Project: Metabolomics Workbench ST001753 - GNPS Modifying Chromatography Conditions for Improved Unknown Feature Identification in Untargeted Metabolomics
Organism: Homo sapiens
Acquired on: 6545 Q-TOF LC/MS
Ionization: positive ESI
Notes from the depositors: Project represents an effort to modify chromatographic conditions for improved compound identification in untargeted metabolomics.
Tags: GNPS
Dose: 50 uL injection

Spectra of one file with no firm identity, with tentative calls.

{"spectrum": 1, "precursor_mz": 486.1407, "precursor_charge": "1+", "rt_s": 1941, "mz": [119.049, 250.085, 292.096, 310.107, 311.110, 468.128, 486.139], "abundance": [3, 2, 23, 100, 6, 4, 71], "ann": ["", "", "C18H14NO3+", "C18H16NO4+", "", "C24H22NO9+ (loss of H2O)", "C24H24NO10+ (precursor)"]}
Call: [M+H]+ of C24H23NO10; a weak lead is O=C(CCc1nc(-c2ccc(O)cc2)c(-c2ccccc2)o1)OC1OC(C(=O)O)C(O)C(O)C1O or something close to it. (p = 0.52).
Chance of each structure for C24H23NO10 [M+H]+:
O=C(CCc1nc(-c2ccc(O)cc2)c(-c2ccccc2)o1)OC1OC(C(=O)O)C(O)C(O)C1O 36%
O=C(O)CCc1nc(-c2ccc(OC3OC(C(=O)O)C(O)C(O)C3O)cc2)c(-c2ccccc2)o1 14%
something else 50%

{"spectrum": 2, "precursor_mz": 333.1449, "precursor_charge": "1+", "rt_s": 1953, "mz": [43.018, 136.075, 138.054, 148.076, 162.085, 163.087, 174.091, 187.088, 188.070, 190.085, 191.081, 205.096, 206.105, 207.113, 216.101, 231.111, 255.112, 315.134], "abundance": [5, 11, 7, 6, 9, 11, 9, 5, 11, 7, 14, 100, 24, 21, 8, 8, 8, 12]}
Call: Likely calcium adduct ion: CaC11H25N4O5+. (p = 0.60)

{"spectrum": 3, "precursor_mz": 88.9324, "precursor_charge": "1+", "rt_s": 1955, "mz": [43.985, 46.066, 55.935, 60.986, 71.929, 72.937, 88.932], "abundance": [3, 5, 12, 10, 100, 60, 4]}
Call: Reads as inorganic or metal-containing ion. (p = 0.80)

{"spectrum": 4, "precursor_mz": 121.0512, "precursor_charge": "1+", "rt_s": 1964, "mz": [52.019, 60.986, 67.029, 77.038, 79.054, 91.053, 94.040, 103.052, 121.051], "abundance": [5, 1, 19, 8, 2, 3, 68, 1, 100], "ann": ["C3H2N+ (loss of C2H3N3)", "", "C3H3N2+ (loss of C2H2N2)", "", "", "", "C4H4N3+ (loss of HCN)", "", "C5H5N4+ (precursor)"]}
Call: [M+H]+ of C5H4N4, probably Purine, c1ncc2nc[nH]c2n1. (p = 0.85).
Chance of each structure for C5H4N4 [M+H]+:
Purine, c1ncc2nc[nH]c2n1 85%
something else 15%

{"spectrum": 5, "precursor_mz": 355.1275, "precursor_charge": "1+", "rt_s": 1969, "mz": [86.096, 122.058, 137.033, 202.081, 211.060, 212.064, 227.076, 238.080, 239.081, 254.103, 255.109, 293.126, 311.136, 312.107, 313.115, 323.099, 337.113, 355.123], "abundance": [11, 10, 10, 11, 100, 13, 24, 12, 28, 22, 46, 17, 16, 13, 13, 30, 12, 37], "ann": ["C5H12N+", "", "C4H4F3N2+", "", "C11H8F3N+•", "", "", "C13H12F2O2+•", "C14H11N2O2+", "C13H13F3N2+•", "", "C16H16F3N2+ (loss of CH2O3)", "C16H18F3N2O+ (loss of CO2)", "C15H15F3N2O2+•", "C15H16F3N2O2+ (loss of C2H2O)", "C16H14F3N2O2+ (loss of CH4O)", "", "C17H18F3N2O3+ (precursor)"]}
Call: Best ion formula, uncertain: C17H18F3N2O3+. (p = 0.52)

{"spectrum": 6, "precursor_mz": 608.3867, "precursor_charge": "1+", "rt_s": 1970, "mz": [45.034, 87.044, 89.060, 131.070, 133.086, 134.089, 175.097, 177.112, 178.115, 219.122, 221.137, 265.164, 309.190, 353.218, 547.330, 591.358, 592.361, 608.383], "abundance": [44, 13, 100, 6, 89, 3, 4, 42, 2, 2, 11, 5, 4, 3, 2, 43, 5, 19], "ann": ["C2H5O+", "C4H7O2+", "C4H9O2+ from *CCOCCO", "C6H11O3+", "C6H13O3+ from *CCOCCOCCO", "", "C8H15O4+", "C8H17O4+ from *CCOCCOCCOCCO", "", "", "C10H21O5+ from *CCOCCOCCOCCOCCO", "C12H25O6+ from *CCOCCOCCOCCOCCOCCO", "", "", "", "C26H55O14+ (loss of NH3)", "", "C26H58NO14+ (precursor)"]}
Call: [M+NH4]+ of C26H54O14, probably HO-PEG13-OH, OCCOCCOCCOCCOCCOCCOCCOCCOCCOCCOCCOCCOCCO. Likely class: Organooxygen compounds. (p = 0.85).
Chance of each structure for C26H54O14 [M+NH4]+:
HO-PEG13-OH, OCCOCCOCCOCCOCCOCCOCCOCCOCCOCCOCCOCCOCCO 85%
something else 15%

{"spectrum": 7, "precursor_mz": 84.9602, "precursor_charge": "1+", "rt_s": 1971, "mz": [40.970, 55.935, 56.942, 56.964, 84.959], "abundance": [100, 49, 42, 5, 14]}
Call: Reads as inorganic or metal-containing ion. (p = 0.80)

{"spectrum": 8, "precursor_mz": 301.1192, "precursor_charge": "1+", "rt_s": 1985, "mz": [44.014, 55.053, 144.081, 159.092, 210.089, 212.106, 213.100, 213.861, 225.062, 226.072, 227.081, 227.117, 232.004, 240.090, 241.098, 242.101, 255.113, 283.109], "abundance": [3, 4, 5, 3, 6, 7, 7, 5, 4, 14, 6, 19, 7, 15, 30, 8, 100, 11], "ann": ["", "C4H7+", "C10H10N+", "", "", "C14H14NO+ (loss of C2H3NO3)", "", "", "", "", "C13H11N2O2+ (loss of C3H6O2)", "C14H15N2O+ (loss of C2H2O3)", "", "", "", "", "C15H15N2O2+ (loss of CH2O2)", ""]}
Call: Ion C16H17N2O4+, likely [M+H]+ of C16H16N2O4; structure open. (p = 0.78).
Chance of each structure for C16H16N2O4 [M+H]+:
C=CC1=C(C)C(=CC2=C(C)C(=CCC(=O)O)C(=O)N2)NC1=O (in silico) 5%
C=CC1=C(C)C(=O)NC1=CC1=C(C)C(=CCC(=O)O)C(=O)N1 (in silico) 5%
something else 90%

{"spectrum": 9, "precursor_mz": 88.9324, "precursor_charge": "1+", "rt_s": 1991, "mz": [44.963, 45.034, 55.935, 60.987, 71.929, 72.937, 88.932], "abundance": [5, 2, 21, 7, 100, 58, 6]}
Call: Reads as inorganic or metal-containing ion. (p = 0.80)

{"spectrum": 10, "precursor_mz": 333.1449, "precursor_charge": "1+", "rt_s": 1992, "mz": [85.028, 136.075, 162.054, 174.090, 190.087, 205.097, 206.103, 215.118, 216.101, 231.113, 233.127, 241.098, 255.112, 269.128, 283.108, 291.133, 315.133, 333.143], "abundance": [32, 53, 34, 64, 52, 90, 36, 50, 36, 45, 31, 28, 100, 33, 39, 28, 57, 44], "ann": ["C4H5O2+", "C8H10NO+", "C9H8NO2+", "", "C11H12NO2+", "C11H13N2O2+", "", "C13H15N2O+", "C13H14NO2+", "C13H15N2O2+", "", "", "C15H15N2O2+ (loss of C2H6O3)", "C16H17N2O2+ (loss of CH2O2 + H2O)", "C16H15N2O3+ (loss of CH6O2)", "C15H19N2O4+ (loss of C2H2O)", "C17H19N2O4+ (loss of H2O)", "C17H21N2O5+ (precursor)"]}
Call: Best ion formula, uncertain: C17H21N2O5+. (p = 0.69)

{"spectrum": 11, "precursor_mz": 121.0512, "precursor_charge": "1+", "rt_s": 1997, "mz": [44.992, 52.019, 53.040, 60.987, 67.029, 77.014, 77.039, 79.055, 91.054, 93.069, 94.040, 121.051], "abundance": [2, 7, 1, 2, 24, 1, 9, 6, 2, 2, 57, 100], "ann": ["", "C3H2N+ (loss of C2H3N3)", "", "", "C3H3N2+ (loss of C2H2N2)", "", "", "", "", "", "C4H4N3+ (loss of HCN)", "C5H5N4+ (precursor)"]}
Call: [M+H]+ of C5H4N4; best candidate, uncertain: Purine, c1ncc2nc[nH]c2n1. The call may need more than this one scan. (p = 0.59).
Chance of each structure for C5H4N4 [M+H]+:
Purine, c1ncc2nc[nH]c2n1 59%
something else 41%

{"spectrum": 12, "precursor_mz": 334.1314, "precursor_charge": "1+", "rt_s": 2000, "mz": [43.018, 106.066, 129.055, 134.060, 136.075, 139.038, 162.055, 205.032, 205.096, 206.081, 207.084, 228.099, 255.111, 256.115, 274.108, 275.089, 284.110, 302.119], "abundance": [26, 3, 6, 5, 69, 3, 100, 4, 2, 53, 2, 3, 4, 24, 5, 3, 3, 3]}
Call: By mass alone: 136.075 C8H10NO+, 129.055 C6H9O3+, 43.018 C2H3O+.

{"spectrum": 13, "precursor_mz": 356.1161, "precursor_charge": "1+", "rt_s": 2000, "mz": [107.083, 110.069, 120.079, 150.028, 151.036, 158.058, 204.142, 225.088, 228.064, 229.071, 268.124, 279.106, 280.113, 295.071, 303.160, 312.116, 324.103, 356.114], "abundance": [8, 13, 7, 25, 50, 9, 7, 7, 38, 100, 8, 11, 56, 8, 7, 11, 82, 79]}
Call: Unassigned.

{"spectrum": 14, "precursor_mz": 400.0781, "precursor_charge": "1+", "rt_s": 2004, "mz": [65.038, 92.049, 122.060, 124.077, 138.056, 152.070, 153.077, 168.066, 170.081, 185.052, 198.059, 216.034, 303.080, 304.091, 305.092, 321.091, 336.115, 400.077], "abundance": [2, 15, 26, 2, 12, 100, 6, 20, 17, 11, 3, 17, 7, 14, 2, 6, 41, 77], "ann": ["", "C6H6N+", "", "", "", "C8H10NO2+ from *Cc1nccc(OC)c1OC", "", "", "", "C8H7F2N2O+ from *c1nc2ccc(OC(F)F)cc2[nH]1", "", "C5H11FNO5S+", "", "C15H15FN3OS+ (loss of CHFO4)", "", "", "C16H16F2N3O3+ (loss of O2S)", "C16H16F2N3O5S+ (precursor)"]}
Call: [M+H]+ of C16H15F2N3O5S, probably COc1ccnc(CS(=O)(=O)c2nc3ccc(OC(F)F)cc3[nH]2)c1OC. Likely class: Benzimidazoles. (p = 0.80).
Chance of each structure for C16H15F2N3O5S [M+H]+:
COc1ccnc(CS(=O)(=O)c2nc3ccc(OC(F)F)cc3[nH]2)c1OC 80%
something else 20%

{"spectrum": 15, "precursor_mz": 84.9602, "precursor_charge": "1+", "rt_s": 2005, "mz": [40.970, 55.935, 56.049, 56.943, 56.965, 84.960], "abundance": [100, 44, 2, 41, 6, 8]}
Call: Reads as inorganic or metal-containing ion. (p = 0.80)

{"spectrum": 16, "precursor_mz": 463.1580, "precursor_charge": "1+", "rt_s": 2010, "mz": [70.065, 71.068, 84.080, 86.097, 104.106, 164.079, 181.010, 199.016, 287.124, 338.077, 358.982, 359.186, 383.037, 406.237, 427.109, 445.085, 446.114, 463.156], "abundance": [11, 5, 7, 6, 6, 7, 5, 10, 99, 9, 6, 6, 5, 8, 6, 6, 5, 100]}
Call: Mass differences fit C6H8O6 to 287.124. By mass alone: 84.080 C5H10N+, 70.065 C4H8N+.

{"spectrum": 17, "precursor_mz": 458.2029, "precursor_charge": "1+", "rt_s": 2011, "mz": [46.064, 70.065, 72.081, 85.028, 86.097, 95.011, 121.048, 149.096, 151.075, 159.029, 175.073, 201.122, 247.131, 265.142, 295.156, 325.968, 405.153, 458.203], "abundance": [9, 14, 11, 9, 16, 8, 8, 5, 100, 6, 7, 9, 60, 34, 5, 5, 6, 14], "ann": ["", "", "", "C4H5O2+", "", "", "", "C10H13O+", "C9H11O2+", "C6H7O5+", "", "", "", "", "", "", "C21H25O8+ (loss of 2 H2O + NH3)", "C21H32NO10+ (precursor)"]}
Call: Ion C21H32NO10+, likely [M+NH4]+ of C21H28O10; structure open. Likely class: Organooxygen compounds. This scan alone may not settle the call. (p = 0.93).
Chance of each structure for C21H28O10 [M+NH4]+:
gamma-CEHC glucuronide, Cc1c(OC2OC(C(=O)O)C(O)C(O)C2O)cc2c(c1C)OC(C)(CCC(=O)O)CC2 40%
something else 60%

{"spectrum": 18, "precursor_mz": 528.1988, "precursor_charge": "1+", "rt_s": 2021, "mz": [86.094, 108.078, 196.093, 206.080, 327.133, 329.112, 356.135, 404.158, 420.191, 464.181, 466.194, 482.190, 483.198, 492.179, 497.784, 510.187, 511.187, 528.196], "abundance": [2, 2, 3, 3, 2, 3, 2, 5, 4, 3, 4, 23, 2, 6, 2, 100, 7, 28], "ann": ["", "", "", "", "", "", "", "", "", "", "", "", "", "", "", "C26H28N3O8+ (loss of H2O)", "", "C26H30N3O9+ (precursor)"]}
Call: Best ion formula, uncertain: C26H30N3O9+. (p = 0.55)

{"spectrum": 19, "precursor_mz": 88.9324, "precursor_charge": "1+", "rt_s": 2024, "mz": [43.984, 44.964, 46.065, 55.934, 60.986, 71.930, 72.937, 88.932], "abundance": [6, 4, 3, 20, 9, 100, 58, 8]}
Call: Reads as inorganic or metal-containing ion. (p = 0.80)

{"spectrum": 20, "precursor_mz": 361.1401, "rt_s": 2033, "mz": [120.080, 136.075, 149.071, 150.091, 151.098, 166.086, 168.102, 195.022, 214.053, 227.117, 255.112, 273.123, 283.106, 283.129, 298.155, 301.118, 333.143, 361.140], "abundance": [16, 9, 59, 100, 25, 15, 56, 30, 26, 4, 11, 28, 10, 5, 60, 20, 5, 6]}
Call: Mass differences fit C2H4O2 to 301.118. By mass alone: 150.091 C9H12NO+, 136.075 C8H10NO+, 120.080 C8H10N+.

{"spectrum": 21, "precursor_mz": 301.1192, "precursor_charge": "1+", "rt_s": 2033, "mz": [43.018, 85.028, 86.032, 148.039, 164.871, 167.072, 210.091, 212.105, 213.100, 222.079, 226.073, 227.116, 229.094, 240.089, 241.097, 255.112, 256.115, 283.105], "abundance": [7, 12, 3, 2, 4, 3, 7, 13, 6, 3, 8, 21, 4, 8, 51, 100, 7, 14], "ann": ["C2H3O+", "C4H5O2+", "", "", "", "", "C14H12NO+ (loss of C2H5NO3)", "", "", "", "", "", "", "", "C14H13N2O2+ (loss of C2H4O2)", "C15H15N2O2+ (loss of CH2O2)", "", ""]}
Call: Ion C16H17N2O4+, likely [M+H]+ of C16H16N2O4; structure open. (p = 0.81).
Chance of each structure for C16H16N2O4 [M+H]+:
C=CC1=C(C)C(=CC2=C(C)C(=CCC(=O)O)C(=O)N2)NC1=O (in silico) 5%
C=CC1=C(C)C(=O)NC1=CC1=C(C)C(=CCC(=O)O)C(=O)N1 (in silico) 5%
something else 90%

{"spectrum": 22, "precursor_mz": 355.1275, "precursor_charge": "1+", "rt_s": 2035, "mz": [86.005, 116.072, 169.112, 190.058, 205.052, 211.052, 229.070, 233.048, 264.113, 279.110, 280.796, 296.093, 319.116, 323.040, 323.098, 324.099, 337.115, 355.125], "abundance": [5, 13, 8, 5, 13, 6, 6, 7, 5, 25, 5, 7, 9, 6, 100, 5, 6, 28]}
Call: Ion formula C17H20N2NaO5+; adduct and structure open. Another ion of the same compound would help confirm this.

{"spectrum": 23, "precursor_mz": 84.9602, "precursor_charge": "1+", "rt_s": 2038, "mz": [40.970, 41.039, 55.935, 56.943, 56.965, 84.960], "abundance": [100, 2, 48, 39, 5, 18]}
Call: Reads as inorganic or metal-containing ion. (p = 0.80)

{"spectrum": 24, "precursor_mz": 229.0866, "precursor_charge": "1+", "rt_s": 2042, "mz": [43.018, 67.054, 68.982, 86.992, 105.034, 111.894, 115.077, 140.063, 141.070, 144.057, 151.039, 153.069, 158.071, 159.079, 168.056, 183.080, 187.073, 229.084], "abundance": [19, 4, 3, 3, 4, 2, 2, 3, 3, 3, 10, 4, 4, 12, 8, 100, 3, 6], "ann": ["C2H3O+", "C5H7+", "", "", "C7H5O+", "", "", "", "", "", "C8H7O3+ (loss of C6H6)", "C12H9+ (loss of C2H4O3)", "", "C11H11O+ (loss of C3H2O2)", "", "C13H11O+ (loss of CH2O2)", "", "C14H13O3+ (precursor)"]}
Call: Ion C14H13O3+, likely [M+H]+ of C14H12O3; structure open. (p = 0.90).
Chance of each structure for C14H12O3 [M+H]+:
2-(6-methoxynaphthalen-2-yl)prop-2-enoic acid, C=C(C(=O)O)c1ccc2cc(OC)ccc2c1 21%
something else 79%

{"spectrum": 25, "precursor_mz": 805.4100, "precursor_charge": "1+", "rt_s": 2052, "mz": [159.090, 245.187, 316.127, 341.180, 403.163, 456.188, 457.167, 474.196, 490.284, 561.227, 628.312, 638.294, 656.302, 674.309, 675.317, 770.373, 787.404, 805.407], "abundance": [9, 3, 4, 4, 5, 5, 6, 3, 8, 5, 5, 3, 8, 16, 3, 3, 4, 100], "ann": ["", "", "", "C14H29O9+", "", "C22H26N5O6+", "C17H25N6O9+", "C21H32NO11+", "", "C20H33N8O11+", "", "", "C31H42N7O9+", "", "", "C37H52N7O11+ (loss of H2O + NH3)", "", "C37H57N8O12+ (precursor)"]}
Call: Best ion formula, uncertain: C37H57N8O12+. This scan alone may not settle the call. (p = 0.85)
